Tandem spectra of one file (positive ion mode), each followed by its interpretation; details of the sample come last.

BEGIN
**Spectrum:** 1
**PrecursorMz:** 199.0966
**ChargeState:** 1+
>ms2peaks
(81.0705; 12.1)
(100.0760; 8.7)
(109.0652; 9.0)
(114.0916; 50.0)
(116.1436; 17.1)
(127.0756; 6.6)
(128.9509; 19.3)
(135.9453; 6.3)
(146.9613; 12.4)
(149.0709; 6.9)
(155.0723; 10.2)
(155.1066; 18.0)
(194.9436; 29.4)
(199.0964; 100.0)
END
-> Ion formula C10H15O4+; adduct and structure open. This scan alone may not settle the call. Elutes at 1.8 min.

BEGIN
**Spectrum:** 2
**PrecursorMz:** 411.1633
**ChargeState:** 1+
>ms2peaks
(104.9321; 1.2)
(114.0917; 26.3) "C6H12NO+"
(130.1604; 2.8)
(158.1178; 11.6) "C8H16NO2+"
(175.0897; 1.7)
(176.1307; 1.6)
(184.0485; 1.6)
(219.1152; 1.3) "C12H15N2O2+"
(226.9087; 1.2)
(237.1234; 10.4) "C12H17N2O3+"
(254.1546; 1.3)
(411.1630; 100.0) "C16H23N6O7+ (precursor)"
END
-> C16H23N6O7+; most likely C16H22N6O7 as [M+H]+. No structure assigned. This scan alone may not settle the call. Elutes at 1.7 min.

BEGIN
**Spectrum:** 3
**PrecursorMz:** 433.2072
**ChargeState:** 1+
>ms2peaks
(83.0497; 6.7) "C5H7O+"
(111.0443; 14.7) "C6H7O2+"
(127.0754; 5.0) "C7H11O2+"
(129.0547; 4.0) "C6H9O3+"
(155.0702; 100.0)
(156.0736; 10.0)
(173.0808; 20.6)
(217.1069; 14.7) "C10H17O5+"
(389.1803; 7.9) "C18H29O9+ (loss of C2H4O)"
(433.2066; 31.6) "C20H33O10+ (precursor)"
END
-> [M+H]+ of C20H32O10; best candidate, uncertain: 1,4,7,14,17,20-hexaoxacyclohexacosane-8,13,21,26-tetrone, O=C1CCCCC(=O)OCCOCCOC(=O)CCCCC(=O)OCCOCCO1. Elutes at 1.8 min.
Candidates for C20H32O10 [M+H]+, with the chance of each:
1,4,7,14,17,20-hexaoxacyclohexacosane-8,13,21,26-tetrone, O=C1CCCCC(=O)OCCOCCOC(=O)CCCCC(=O)OCCOCCO1 (0.67)
not listed (0.33)

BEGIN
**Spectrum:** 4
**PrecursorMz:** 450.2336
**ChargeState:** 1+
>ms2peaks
(83.0498; 4.0) "C5H7O+"
(111.0444; 10.5) "C6H7O2+"
(155.0703; 100.0)
(156.0737; 9.5)
(173.0809; 20.2)
(217.1069; 17.7) "C10H17O5+"
(389.1800; 8.4) "C18H29O9+ (loss of C2H7NO)"
(433.2066; 66.0) "C20H33O10+ (loss of NH3)"
(434.2100; 20.2)
END
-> [M+NH4]+ of C20H32O10, probably 1,4,7,14,17,20-hexaoxacyclohexacosane-8,13,21,26-tetrone, O=C1CCCCC(=O)OCCOCCOC(=O)CCCCC(=O)OCCOCCO1. Elutes at 1.6 min.
Candidates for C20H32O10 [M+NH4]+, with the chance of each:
1,4,7,14,17,20-hexaoxacyclohexacosane-8,13,21,26-tetrone, O=C1CCCCC(=O)OCCOCCOC(=O)CCCCC(=O)OCCOCCO1 (0.74)
not listed (0.26)

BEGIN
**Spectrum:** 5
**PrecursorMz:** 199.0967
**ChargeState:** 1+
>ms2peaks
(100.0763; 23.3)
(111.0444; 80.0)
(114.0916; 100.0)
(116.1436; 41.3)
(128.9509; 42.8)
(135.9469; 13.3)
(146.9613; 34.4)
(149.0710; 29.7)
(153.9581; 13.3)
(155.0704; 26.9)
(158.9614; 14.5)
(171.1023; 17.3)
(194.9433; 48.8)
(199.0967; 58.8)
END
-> Ion formula C10H15O4+; adduct and structure open. This scan alone may not settle the call. Some main peaks are unassigned, so the spectrum may be mixed. Elutes at 1.9 min.

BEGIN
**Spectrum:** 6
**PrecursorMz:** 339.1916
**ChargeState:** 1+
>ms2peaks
(103.0768; 13.4) "C5H11O2+"
(114.0919; 28.7) "C6H12NO+"
(123.0934; 25.1) "C7H11N2+"
(149.0729; 30.1) "C8H9N2O+"
(149.1094; 20.4) "C9H13N2+"
(155.0724; 17.4)
(173.0834; 15.4)
(193.1002; 16.1) "C15H13+"
(205.1336; 21.6) "C12H17N2O+"
(215.1179; 82.9)
(217.1104; 15.2)
(233.1283; 54.9) "C13H17N2O2+"
(321.1811; 47.5) "C17H25N2O4+ (loss of H2O)"
(339.1916; 100.0) "C17H27N2O5+ (precursor)"
END
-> C17H27N2O5+; most likely C17H26N2O5 as [M+H]+. No structure assigned. This scan alone may not settle the call. Elutes at 1.6 min.

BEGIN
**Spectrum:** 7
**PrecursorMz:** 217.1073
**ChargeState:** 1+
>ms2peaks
(83.0497; 16.7) "C5H7O+"
(89.0602; 10.0) "C4H9O2+"
(101.0601; 14.8) "C5H9O2+"
(111.0443; 60.4) "C6H7O2+"
(112.0476; 4.6)
(114.0915; 6.4)
(127.0754; 5.7) "C7H11O2+ (loss of C3H6O3)"
(129.0547; 21.6) "C6H9O3+ (loss of C4H8O2)"
(155.0701; 100.0)
(156.0735; 9.9)
(173.0808; 82.0)
(174.0841; 9.0)
(199.0964; 8.9) "C10H15O4+ (loss of H2O)"
(217.1070; 60.8) "C10H17O5+ (precursor)"
END
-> [M+H]+ of C10H16O5; best candidate, uncertain: Lactone G (AA-DEG), O=C1CCCCC(=O)OCCOCCO1. Elutes at 1.8 min.
Candidates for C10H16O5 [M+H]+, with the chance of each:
Lactone G (AA-DEG), O=C1CCCCC(=O)OCCOCCO1 (0.63)
not listed (0.37)

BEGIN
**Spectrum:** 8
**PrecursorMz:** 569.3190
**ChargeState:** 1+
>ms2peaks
(114.0916; 39.6) "C6H12NO+"
(158.1175; 100.0) "C8H16NO2+"
(159.1212; 9.6)
(219.0764; 43.5) "C11H11N2O3+"
(220.0832; 5.7) "C8H14NO6+"
(245.1900; 8.0) "C17H25O+"
(287.1158; 5.8)
(325.1389; 44.4)
(326.1483; 6.0)
(569.3185; 34.5) "C27H45N4O9+ (precursor)"
END
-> Tentative composition C27H45N4O9+. Elutes at 1.8 min.

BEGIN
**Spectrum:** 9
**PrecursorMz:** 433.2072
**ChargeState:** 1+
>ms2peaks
(83.0497; 7.3) "C5H7O+"
(111.0443; 15.4) "C6H7O2+"
(127.0755; 4.8) "C7H11O2+"
(129.0547; 4.0) "C6H9O3+"
(155.0702; 100.0)
(156.0736; 10.2)
(173.0809; 21.4)
(217.1070; 14.7) "C10H17O5+"
(389.1805; 7.5) "C18H29O9+ (loss of C2H4O)"
(433.2067; 28.5) "C20H33O10+ (precursor)"
END
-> [M+H]+ of C20H32O10; best candidate, uncertain: 1,4,7,14,17,20-hexaoxacyclohexacosane-8,13,21,26-tetrone, O=C1CCCCC(=O)OCCOCCOC(=O)CCCCC(=O)OCCOCCO1. Elutes at 1.7 min.
Candidates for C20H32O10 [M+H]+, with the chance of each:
1,4,7,14,17,20-hexaoxacyclohexacosane-8,13,21,26-tetrone, O=C1CCCCC(=O)OCCOCCOC(=O)CCCCC(=O)OCCOCCO1 (0.67)
not listed (0.33)

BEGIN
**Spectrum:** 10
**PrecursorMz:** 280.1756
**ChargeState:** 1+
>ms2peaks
(88.0762; 27.0)
(89.0612; 23.7) "C4H9O2+"
(107.0718; 26.6) "C4H11O3+"
(114.0918; 45.1)
(149.0255; 10.5)
(158.1175; 27.5) "C8H16NO2+"
(173.0834; 9.1)
(175.0527; 16.3)
(193.0974; 36.2)
(217.1105; 10.5)
(219.0764; 100.0)
(220.0829; 9.5)
(237.0868; 34.8)
(260.0834; 8.5)
END
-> Tentative composition C12H26NO6+. This scan alone may not settle the call. Elutes at 1.9 min.

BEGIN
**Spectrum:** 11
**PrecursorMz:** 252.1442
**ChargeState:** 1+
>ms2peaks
(89.0602; 10.8) "C4H9O2+"
(101.0601; 17.9) "C5H9O2+"
(111.0444; 35.2) "C6H7O2+"
(129.0547; 18.5) "C6H9O3+"
(149.0710; 18.0)
(155.0703; 37.2)
(173.0809; 92.8)
(174.0843; 8.7)
(175.0501; 8.3)
(192.0767; 65.8)
(217.1070; 100.0) "C10H17O5+ (loss of H2O + NH3)"
(218.0560; 16.9)
(218.1103; 14.2)
(235.0824; 29.3)
END
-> Tentatively 6-[2-(2-hydroxyethoxy)ethoxy]-6-oxohexanoic acid, O=C(O)CCCCC(=O)OCCOCCO or a related isomer (C10H18O6, [M+NH4]+). Elutes at 1.8 min.
Candidates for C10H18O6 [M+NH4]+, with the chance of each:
6-[2-(2-hydroxyethoxy)ethoxy]-6-oxohexanoic acid, O=C(O)CCCCC(=O)OCCOCCO (0.41)
bis(2-hydroxyethyl) hexanedioate, O=C(CCCCC(=O)OCCO)OCCO (0.22)
bis(2-hydroxyethyl) 3-methylpentanedioate, CC(CC(=O)OCCO)CC(=O)OCCO (0.04)
not listed (0.33)

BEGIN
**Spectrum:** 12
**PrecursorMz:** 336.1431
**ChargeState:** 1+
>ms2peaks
(114.0917; 1.2) "C6H12NO+"
(145.0757; 1.9)
(158.1197; 0.7) "C8H16NO2+"
(188.0792; 1.9) "C8H11N3NaO+"
(214.0586; 11.2) "C9H9N3NaO2+"
(215.0649; 1.1)
(293.1416; 0.7) "C15H18N4NaO+ (loss of HNCO)"
(319.1165; 3.6) "C16H16N4NaO2+ (loss of NH3)"
(320.1263; 0.7)
(336.1429; 100.0) "C16H19N5NaO2+ (precursor)"
END
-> C16H19N5NaO2+; most likely C16H19N5O2 as [M+Na]+. No structure assigned. Elutes at 1.7 min.

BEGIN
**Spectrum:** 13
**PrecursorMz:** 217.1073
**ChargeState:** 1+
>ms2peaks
(83.0498; 14.8) "C5H7O+"
(83.0862; 4.3) "C6H11+"
(101.0601; 9.5) "C5H9O2+"
(111.0444; 36.0) "C6H7O2+"
(114.0916; 15.0)
(127.0754; 7.0) "C7H11O2+ (loss of C3H6O3)"
(129.0548; 15.0) "C6H9O3+ (loss of C4H8O2)"
(155.0703; 100.0)
(156.0737; 10.9)
(173.0809; 37.8)
(191.0816; 4.5)
(194.9435; 8.9)
(199.0969; 6.2) "C10H15O4+ (loss of H2O)"
(217.1073; 59.4) "C10H17O5+ (precursor)"
END
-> C10H17O5+; most likely C10H16O5 as [M+H]+. No structure assigned. Elutes at 1.6 min.
Candidates, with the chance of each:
Lactone G (AA-DEG), O=C1CCCCC(=O)OCCOCCO1 as [M+H]+ (0.30)
bis(2-hydroxyethyl) hexanedioate, O=C(CCCCC(=O)OCCO)OCCO as [M+H-H2O]+ (0.17)
not listed (0.53)

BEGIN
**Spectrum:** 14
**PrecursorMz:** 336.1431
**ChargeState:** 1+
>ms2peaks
(114.0917; 2.3) "C6H12NO+"
(145.0756; 1.7)
(158.1177; 2.9) "C8H16NO2+"
(188.0798; 2.2) "C8H11N3NaO+"
(193.0995; 0.5)
(214.0587; 10.7) "C9H9N3NaO2+"
(215.0646; 1.1)
(215.0847; 1.3)
(293.1415; 0.9) "C15H18N4NaO+ (loss of HNCO)"
(319.1164; 4.6) "C16H16N4NaO2+ (loss of NH3)"
(320.1245; 0.5)
(336.1429; 100.0) "C16H19N5NaO2+ (precursor)"
END
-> C16H19N5NaO2+; most likely C16H19N5O2 as [M+Na]+. No structure assigned. Elutes at 1.8 min.

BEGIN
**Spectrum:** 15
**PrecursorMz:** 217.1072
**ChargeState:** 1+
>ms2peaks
(83.0497; 13.6) "C5H7O+"
(83.0861; 4.4) "C6H11+"
(85.0653; 4.6) "C5H9O+"
(89.0238; 4.4) "C3H5O3+"
(101.0601; 6.6) "C5H9O2+"
(111.0443; 30.4) "C6H7O2+"
(114.0916; 10.6)
(127.0755; 6.5) "C7H11O2+ (loss of C3H6O3)"
(129.0547; 12.7) "C6H9O3+ (loss of C4H8O2)"
(155.0702; 100.0)
(156.0736; 10.5)
(173.0808; 28.0)
(199.0968; 6.1) "C10H15O4+ (loss of H2O)"
(217.1069; 56.2) "C10H17O5+ (precursor)"
END
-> [M+H]+ of C10H16O5; best candidate, uncertain: Lactone G (AA-DEG), O=C1CCCCC(=O)OCCOCCO1. Elutes at 1.7 min.
Candidates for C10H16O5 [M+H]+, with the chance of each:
Lactone G (AA-DEG), O=C1CCCCC(=O)OCCOCCO1 (0.62)
not listed (0.38)

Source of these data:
Organism or sample type: Homo sapiens
Acquired on: Q Exactive
Preparation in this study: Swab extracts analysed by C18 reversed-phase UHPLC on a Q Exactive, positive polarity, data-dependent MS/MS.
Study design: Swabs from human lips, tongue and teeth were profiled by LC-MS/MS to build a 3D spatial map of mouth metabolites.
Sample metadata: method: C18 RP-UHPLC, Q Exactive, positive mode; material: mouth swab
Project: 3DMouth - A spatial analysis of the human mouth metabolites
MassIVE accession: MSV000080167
